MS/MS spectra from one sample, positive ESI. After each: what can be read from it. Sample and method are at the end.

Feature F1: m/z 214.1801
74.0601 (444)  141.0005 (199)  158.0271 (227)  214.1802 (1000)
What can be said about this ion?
Tentative composition C12H24NO2+. Confidence 0.75.
Peaks: 214.1802: precursor | 74.0601: C3H8NO+

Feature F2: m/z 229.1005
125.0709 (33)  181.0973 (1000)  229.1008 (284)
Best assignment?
Likely formula C10H16N2O2S ([M+H]+, ion C10H17N2O2S+). Confidence 0.99.
Peaks: 229.1008: precursor | 181.0973: C9H13N2O2+ (loss of CH4S)
Ranked candidates for C10H16N2O2S [M+H]+: cyclo(methionylpropyl), CSCCC1NC(=O)C2CCCN2C1=O: 35% | none of these: 65%

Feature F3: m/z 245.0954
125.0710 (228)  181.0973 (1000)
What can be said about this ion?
Likely formula C10H16N2O3S ([M+H]+, ion C10H17N2O3S+). Confidence 0.96.
Peaks: 181.0973: C9H13N2O2+ (loss of CH4OS) | 125.0710: C6H9N2O+
Ranked candidates for C10H16N2O3S [M+H]+: Cyclo(L-Pro-OMet), C[S+]([O-])CCC1NC(=O)C2CCCN2C1=O: 41% | none of these: 59%

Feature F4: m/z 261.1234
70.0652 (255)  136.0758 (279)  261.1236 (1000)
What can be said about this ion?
[M+H]+ of C14H16N2O3; probably cyclo(tyrosyl-prolyl), O=C1NC(Cc2ccc(O)cc2)C(=O)N2CCCC12 or a near isomer. Likely class: Carboxylic acids and derivatives. Confidence 0.80.
Peaks: 261.1236: precursor | 136.0758: C8H10NO+ | 70.0652: C4H8N+
Ranked candidates for C14H16N2O3 [M+H]+: cyclo(tyrosyl-prolyl), O=C1NC(Cc2ccc(O)cc2)C(=O)N2CCCC12: 80% | none of these: 20%

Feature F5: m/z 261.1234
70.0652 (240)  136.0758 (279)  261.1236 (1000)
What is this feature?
[M+H]+ of C14H16N2O3; probably cyclo(tyrosyl-prolyl), O=C1NC(Cc2ccc(O)cc2)C(=O)N2CCCC12 or a near isomer. Confidence 0.80.
Peaks: 261.1236: precursor | 136.0758: C8H10NO+ | 70.0652: C4H8N+
Ranked candidates for C14H16N2O3 [M+H]+: cyclo(tyrosyl-prolyl), O=C1NC(Cc2ccc(O)cc2)C(=O)N2CCCC12: 80% | none of these: 20%

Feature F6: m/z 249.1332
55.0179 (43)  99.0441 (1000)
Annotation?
Likely formula C11H20O6 ([M+H]+, ion C11H21O6+). Confidence 0.99.
Peaks: 99.0441: C5H7O2+ | 55.0179: C3H3O+
Ranked candidates for C11H20O6 [M+H]+: 2-[2-[2-(2-hydroxyethoxy)ethoxy]ethoxy]ethyl prop-2-enoate, C=CC(=O)OCCOCCOCCOCCO: 49% | C=CC(=O)OCCOC(C)C(CO)(CO)CO: 7% | none of these: 44%

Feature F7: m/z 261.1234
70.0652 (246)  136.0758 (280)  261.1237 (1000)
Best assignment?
[M+H]+ of C14H16N2O3; probably cyclo(tyrosyl-prolyl), O=C1NC(Cc2ccc(O)cc2)C(=O)N2CCCC12 or a near isomer. Likely class: Carboxylic acids and derivatives. Confidence 0.80.
Peaks: 261.1237: precursor | 136.0758: C8H10NO+ | 70.0652: C4H8N+
Ranked candidates for C14H16N2O3 [M+H]+: cyclo(tyrosyl-prolyl), O=C1NC(Cc2ccc(O)cc2)C(=O)N2CCCC12: 80% | none of these: 20%

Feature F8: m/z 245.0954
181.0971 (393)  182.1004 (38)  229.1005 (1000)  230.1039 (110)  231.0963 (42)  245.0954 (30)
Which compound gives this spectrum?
Composition C10H17N2O3S+; not identified further. This scan alone may not settle the call.
